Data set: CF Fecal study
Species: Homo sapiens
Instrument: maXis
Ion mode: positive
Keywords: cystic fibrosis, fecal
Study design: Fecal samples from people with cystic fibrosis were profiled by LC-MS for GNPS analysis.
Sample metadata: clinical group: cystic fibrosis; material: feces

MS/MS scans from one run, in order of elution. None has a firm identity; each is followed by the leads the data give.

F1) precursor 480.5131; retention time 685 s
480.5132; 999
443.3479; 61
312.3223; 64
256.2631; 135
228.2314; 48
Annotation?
Tentatively N-dodecylicosanamide, CCCCCCCCCCCCCCCCCCCC(=O)NCCCCCCCCCCCC or a related isomer (C32H65NO, [M+H]+).
Assigned peaks: 228.2314 C14H30NO+; 256.2631 C16H34NO+; 480.5132 C32H66NO+ precursor
Chance of each structure for C32H65NO [M+H]+: N-hexadecylhexadecanamide, CCCCCCCCCCCCCCCCNC(=O)CCCCCCCCCCCCCCC, p=0.30; N-dodecylicosanamide, CCCCCCCCCCCCCCCCCCCC(=O)NCCCCCCCCCCCC, p=0.13; N-octadecyltetradecanamide, CCCCCCCCCCCCCCCCCCNC(=O)CCCCCCCCCCCCC, p=0.09; other, p=0.48

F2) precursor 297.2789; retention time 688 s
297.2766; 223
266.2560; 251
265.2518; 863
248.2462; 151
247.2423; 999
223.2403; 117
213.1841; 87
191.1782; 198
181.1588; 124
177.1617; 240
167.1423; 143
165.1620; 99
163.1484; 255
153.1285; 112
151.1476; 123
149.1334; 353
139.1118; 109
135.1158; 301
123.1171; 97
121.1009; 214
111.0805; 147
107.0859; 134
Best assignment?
Likely formula C19H36O2 ([M+H]+, ion C19H37O2+). Class: Fatty Acyls.
Assigned peaks: 107.0859 C8H11+; 111.0805 C7H11O+; 121.1009 C9H13+; 123.1171 C9H15+; 135.1158 C10H15+; 139.1118 C9H15O+; 149.1334 C11H17+; 151.1476 C11H19+; 153.1285 C10H17O+; 163.1484 C12H19+; 167.1423 C11H19O+; 181.1588 C12H21O+; 213.1841 C13H25O2+ (loss of C6H12); 223.2403 C16H31+ (loss of C3H6O2); 247.2423 C18H31+ (loss of CH6O2); 265.2518 C18H33O+ (loss of CH4O); 297.2766 C19H37O2+ precursor

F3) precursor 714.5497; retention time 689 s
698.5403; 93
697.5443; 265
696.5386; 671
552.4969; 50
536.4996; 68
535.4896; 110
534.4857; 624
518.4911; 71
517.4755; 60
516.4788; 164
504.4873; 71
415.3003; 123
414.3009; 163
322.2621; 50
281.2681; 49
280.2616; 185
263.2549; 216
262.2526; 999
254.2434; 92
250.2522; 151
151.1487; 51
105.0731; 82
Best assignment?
Likely formula C40H75NO9 ([M+H]+, ion C40H76NO9+). Class: Sphingolipids.
Assigned peaks: 151.1487 C11H19+; 250.2522 C17H32N+; 262.2526 C18H32N+; 280.2616 C18H34NO+; 516.4788 C34H62NO2+; 517.4755 C38H61+; 518.4911 C34H64NO2+; 534.4857 C34H64NO3+; 536.4996 C34H66NO3+; 552.4969 C34H66NO4+; 696.5386 C40H74NO8+ (loss of H2O)

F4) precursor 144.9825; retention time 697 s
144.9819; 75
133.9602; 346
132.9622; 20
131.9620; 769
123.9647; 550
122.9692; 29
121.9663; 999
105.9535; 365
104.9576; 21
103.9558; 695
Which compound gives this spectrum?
Reads as inorganic or metal-containing ion.

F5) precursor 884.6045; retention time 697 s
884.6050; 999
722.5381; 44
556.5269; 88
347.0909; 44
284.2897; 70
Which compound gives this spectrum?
Likely formula C46H87NO13 ([M+Na]+, ion C46H87NNaO13+). Class: Sphingolipids. This scan alone may not settle the call.
Assigned peaks: 556.5269 C34H70NO4+; 884.6050 C46H87NNaO13+ precursor

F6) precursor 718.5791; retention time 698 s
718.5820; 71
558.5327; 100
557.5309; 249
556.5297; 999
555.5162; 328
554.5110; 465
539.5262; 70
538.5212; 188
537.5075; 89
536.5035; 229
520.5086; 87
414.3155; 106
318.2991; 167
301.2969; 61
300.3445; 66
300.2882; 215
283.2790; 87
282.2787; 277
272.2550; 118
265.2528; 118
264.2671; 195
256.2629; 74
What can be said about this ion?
Likely formula C40H79NO9 ([M+H]+, ion C40H80NO9+).
Assigned peaks: 256.2629 C16H34NO+; 264.2671 C18H34N+; 265.2528 C18H33O+; 282.2787 C18H36NO+; 300.2882 C18H38NO2+; 318.2991 C18H40NO3+; 520.5086 C34H66NO2+; 536.5035 C34H66NO3+; 538.5212 C34H68NO3+; 554.5110 C34H68NO4+; 555.5162 C38H67O2+; 556.5297 C34H70NO4+; 718.5820 C40H80NO9+ precursor

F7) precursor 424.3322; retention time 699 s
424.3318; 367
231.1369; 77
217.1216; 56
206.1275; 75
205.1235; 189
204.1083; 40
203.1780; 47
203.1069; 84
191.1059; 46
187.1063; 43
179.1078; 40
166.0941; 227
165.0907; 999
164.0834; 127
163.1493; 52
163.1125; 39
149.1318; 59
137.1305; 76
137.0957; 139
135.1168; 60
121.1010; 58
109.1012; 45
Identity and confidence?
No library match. Formula: undetermined. Low-mass fragments fit 163.1493 C12H19+, 135.1168 C10H15+, 121.1010 C9H13+.

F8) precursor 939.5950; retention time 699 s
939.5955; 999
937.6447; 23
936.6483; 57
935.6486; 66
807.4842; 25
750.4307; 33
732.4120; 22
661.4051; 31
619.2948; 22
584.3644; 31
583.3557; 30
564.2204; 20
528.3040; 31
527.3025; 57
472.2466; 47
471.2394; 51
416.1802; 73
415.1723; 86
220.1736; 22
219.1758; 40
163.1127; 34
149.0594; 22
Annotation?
Tentatively CC(C)(C)c1cc(CCC(=O)OCC(CO)(COC(=O)CCc2cc(C(C)(C)C)c(O)c(C(C)(C)C)c2)COC(=O)CCc2cc(C(C)(C)C)c(O)c(C(C)(C)C)c2)cc(C(C)(C)C)c1O or a related isomer (C56H84O10, [M+Na]+). This scan alone may not settle the call.
Assigned peaks: 149.0594 C9H9O2+; 163.1127 C11H15O+; 219.1758 C15H23O+; 471.2394 C27H35O7+; 527.3025 C31H43O7+; 583.3557 C33H52NaO7+; 619.2948 C36H43O9+; 807.4842 C49H68NaO8+; 939.5955 C56H84NaO10+ precursor
Chance of each structure for C56H84O10 [M+Na]+: CC(C)(C)c1cc(CCC(=O)OCC(CO)(COC(=O)CCc2cc(C(C)(C)C)c(O)c(C(C)(C)C)c2)COC(=O)CCc2cc(C(C)(C)C)c(O)c(C(C)(C)C)c2)cc(C(C)(C)C)c1O, p=0.31; COCC(COC(=O)CCc1cc(C(C)C)c(O)c(C(C)(C)C)c1)(COC(=O)CCc1cc(C(C)(C)C)c(O)c(C(C)(C)C)c1)COC(=O)CCc1cc(C(C)(C)C)c(O)c(C(C)(C)C)c1, p=0.05; other, p=0.64

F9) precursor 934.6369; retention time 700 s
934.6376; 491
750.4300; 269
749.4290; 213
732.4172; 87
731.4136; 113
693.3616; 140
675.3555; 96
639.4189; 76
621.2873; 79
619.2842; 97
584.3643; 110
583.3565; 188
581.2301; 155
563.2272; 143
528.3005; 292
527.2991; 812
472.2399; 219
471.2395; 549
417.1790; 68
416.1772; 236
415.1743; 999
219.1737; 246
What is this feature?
Tentatively CC(C)(C)c1cc(CCC(=O)OCC(CO)(COC(=O)CCc2cc(C(C)(C)C)c(O)c(C(C)(C)C)c2)COC(=O)CCc2cc(C(C)(C)C)c(O)c(C(C)(C)C)c2)cc(C(C)(C)C)c1O or a related isomer (C56H84O10, [M+NH4]+). Another ion of the same compound would help confirm this.
Assigned peaks: 219.1737 C15H23O+; 415.1743 C23H27O7+; 471.2395 C27H35O7+; 527.2991 C31H43O7+; 693.3616 C40H53O10+; 749.4290 C44H61O10+; 934.6376 C56H88NO10+ precursor

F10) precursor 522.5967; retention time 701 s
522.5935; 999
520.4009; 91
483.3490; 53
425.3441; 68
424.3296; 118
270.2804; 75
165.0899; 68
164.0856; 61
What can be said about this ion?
Best ion formula, uncertain: C36H76N+.

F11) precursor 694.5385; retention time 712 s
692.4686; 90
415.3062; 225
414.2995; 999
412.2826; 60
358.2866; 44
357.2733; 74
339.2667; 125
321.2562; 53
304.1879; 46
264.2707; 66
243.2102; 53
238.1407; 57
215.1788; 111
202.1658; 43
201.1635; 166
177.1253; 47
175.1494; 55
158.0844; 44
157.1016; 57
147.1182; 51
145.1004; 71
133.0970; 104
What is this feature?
Tentatively CCCCCC=CCC=CCCCCCCCC(=O)OC1CCC2(C)C(CCC3C2CC(O)C2(C)C(C(C)CCC(=O)NCC(=O)O)CCC32)C1 or a related isomer (C44H73NO6, [M+H-H2O]+).
Assigned peaks: 145.1004 C11H13+; 157.1016 C12H13+; 175.1494 C13H19+; 201.1635 C15H21+; 215.1788 C16H23+; 243.2102 C18H27+; 264.2707 C18H34N+; 304.1879 C18H26NO3+; 321.2562 C24H33+; 339.2667 C24H35O+; 412.2826 C26H38NO3+; 414.2995 C26H40NO3+
Chance of each structure for C44H73NO6 [M+H-H2O]+: CCCCCC=CCC=CCCCCCCCC(=O)OC1CCC2(C)C(CCC3C2CC(O)C2(C)C(C(C)CCC(=O)NCC(=O)O)CCC32)C1, p=0.55; other, p=0.45

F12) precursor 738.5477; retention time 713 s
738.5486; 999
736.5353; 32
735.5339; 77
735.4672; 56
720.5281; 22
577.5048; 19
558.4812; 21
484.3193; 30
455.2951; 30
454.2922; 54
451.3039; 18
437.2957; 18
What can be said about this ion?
Best ion formula, uncertain: C40H77NNaO9+. This scan alone may not settle the call.

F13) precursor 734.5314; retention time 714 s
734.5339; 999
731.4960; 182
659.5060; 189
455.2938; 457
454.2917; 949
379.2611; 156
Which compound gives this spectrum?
Likely formula C44H73NO6 ([M+Na]+, ion C44H73NNaO6+). This scan alone may not settle the call.
Chance of each structure for C44H73NO6 [M+Na]+: CCCCCC=CCC=CCCCCCCCC(=O)OC1CCC2(C)C(CCC3C2CC(O)C2(C)C(C(C)CCC(=O)NCC(=O)O)CCC32)C1, p=0.33; CCCCCC=CCC=CCCCCCCCC(=O)OC1CCC2(C)C(C1)CC(O)C1C2CCC2(C)C(C(C)CCC(=O)NCC(=O)O)CCC12 (in silico), p=0.04; other, p=0.63

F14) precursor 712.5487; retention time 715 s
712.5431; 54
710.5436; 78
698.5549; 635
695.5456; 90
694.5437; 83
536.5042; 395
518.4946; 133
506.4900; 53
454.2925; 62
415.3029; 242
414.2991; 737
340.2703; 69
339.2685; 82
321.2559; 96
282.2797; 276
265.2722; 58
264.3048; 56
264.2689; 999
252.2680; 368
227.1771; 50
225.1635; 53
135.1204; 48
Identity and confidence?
Best ion formula, uncertain: C44H74NO6+.
Assigned peaks: 225.1635 C17H21+; 252.2680 C17H34N+; 264.2689 C18H34N+; 282.2797 C18H36NO+; 321.2559 C24H33+; 339.2685 C24H35O+; 414.2991 C26H40NO3+; 454.2925 C28H40NO4+; 506.4900 C33H64NO2+; 518.4946 C34H64NO2+; 536.5042 C34H66NO3+; 694.5437 C44H72NO5+ (loss of H2O); 712.5431 C44H74NO6+ precursor
Chance of each structure for C44H73NO6 [M+H]+: CCCCCC=CCC=CCCCCCCCC(=O)OC1CCC2(C)C(CCC3C2CC(O)C2(C)C(C(C)CCC(=O)NCC(=O)O)CCC32)C1, p=0.40; other, p=0.60

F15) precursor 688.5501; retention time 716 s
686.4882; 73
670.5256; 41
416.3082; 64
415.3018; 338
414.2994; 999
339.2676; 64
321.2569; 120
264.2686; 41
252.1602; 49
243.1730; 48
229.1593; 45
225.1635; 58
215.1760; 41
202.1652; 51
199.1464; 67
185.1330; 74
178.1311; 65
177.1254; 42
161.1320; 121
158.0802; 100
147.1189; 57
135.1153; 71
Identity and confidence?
Tentatively CCCCCCCCCCCCCCCC(=O)OC1CCC2(C)C(CCC3C2CC(O)C2(C)C(C(C)CCC(=O)NCC(=O)O)CCC32)C1 or a related isomer (C42H73NO6, [M+H]+). Class: Steroids and steroid derivatives.
Assigned peaks: 158.0802 C7H12NO3+; 161.1320 C12H17+; 185.1330 C14H17+; 199.1464 C15H19+; 225.1635 C17H21+; 229.1593 C16H21O+; 243.1730 C17H23O+; 252.1602 C14H22NO3+; 264.2686 C18H34N+; 321.2569 C24H33+; 339.2676 C24H35O+; 414.2994 C26H40NO3+
Chance of each structure for C42H73NO6 [M+H]+: CCCCCCCCCCCCCCCC(=O)OC1CCC2(C)C(CCC3C2CC(O)C2(C)C(C(C)CCC(=O)NCC(=O)O)CCC32)C1, p=0.21; CCCCCCCCCCCCCCCC(=O)OC1CC2C(CCC3CC(O)CCC32C)C2CCC(C(C)CCC(=O)NCC(=O)O)C12C (in silico), p=0.07; CCCCCCCCCCCCCCCC(=O)OC1CC2CC(O)CCC2(C)C2CCC3(C)C(C(C)CCC(=O)NCC(=O)O)CCC3C12 (in silico), p=0.03; other, p=0.69
